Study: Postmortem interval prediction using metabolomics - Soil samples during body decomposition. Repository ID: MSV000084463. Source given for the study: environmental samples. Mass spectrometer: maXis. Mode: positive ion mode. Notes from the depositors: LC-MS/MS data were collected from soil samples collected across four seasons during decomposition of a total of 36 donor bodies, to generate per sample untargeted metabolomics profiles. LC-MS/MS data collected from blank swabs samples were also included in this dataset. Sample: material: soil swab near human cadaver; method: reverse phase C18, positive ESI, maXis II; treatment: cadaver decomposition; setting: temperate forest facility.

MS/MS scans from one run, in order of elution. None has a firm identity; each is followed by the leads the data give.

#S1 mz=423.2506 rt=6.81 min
423.2527 58 C20H40O7P+ (precursor)
421.3000 4
368.1944 4
367.1891 26 C16H32O7P+ (loss of C4H8)
367.1417 4
349.1728 16
311.1228 12 C12H24O7P+ (loss of C8H16)
294.1216 6
293.1140 17 C12H22O6P+ (loss of C8H18O)
293.0783 4
283.1755 4
256.2367 22
255.2291 69 C16H31O2+ (loss of C4H9O5P)
255.0654 4 C8H16O7P+ (loss of C12H24)
237.0517 26 C8H14O6P+ (loss of C12H26O)
227.1986 24 C14H27O2+ (loss of C6H13O5P)
222.0140 4
221.1373 4
212.2077 3
211.2043 6 C14H27O+
198.9979 11 C4H8O7P+
181.9954 9
180.9899 100 C4H6O6P+
162.9800 11 C4H4O5P+
151.0965 4
133.0883 14
123.1182 4
89.0581 4
ID: Tentative composition C20H40O7P+.
Possible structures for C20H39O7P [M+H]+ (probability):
- 38% dibutyl 2-dibutoxyphosphorylbutanedioate, CCCCOC(=O)CC(C(=O)OCCCC)P(=O)(OCCCC)OCCCC
- 62% none of these

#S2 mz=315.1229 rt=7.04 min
313.2720 3
299.1822 2
279.2714 2
269.1830 2
255.2213 18
255.1295 3
229.2057 3
229.1655 3
211.2029 3
191.1654 3
185.1014 3
173.1375 3
168.0918 4
150.1034 3
150.0650 16
150.0445 4
149.0585 100 C9H9O2+ (piece *CCOC(=O)c1ccccc1)
105.0314 9
99.0476 2
ID: Likely Diethylene glycol dibenzoate, O=C(OCCOCCOC(=O)c1ccccc1)c1ccccc1 (C18H18O5, [M+H]+).
Possible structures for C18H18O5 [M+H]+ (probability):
- 84% Diethylene glycol dibenzoate, O=C(OCCOCCOC(=O)c1ccccc1)c1ccccc1
- 16% none of these

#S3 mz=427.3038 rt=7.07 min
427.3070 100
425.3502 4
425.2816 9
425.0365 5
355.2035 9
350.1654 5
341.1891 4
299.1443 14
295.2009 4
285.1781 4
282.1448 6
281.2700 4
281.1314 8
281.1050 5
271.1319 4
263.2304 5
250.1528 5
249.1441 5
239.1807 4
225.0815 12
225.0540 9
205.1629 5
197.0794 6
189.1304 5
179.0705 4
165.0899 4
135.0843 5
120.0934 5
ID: Tentative composition C22H44NaO6+. Another ion of the same compound would help confirm this.
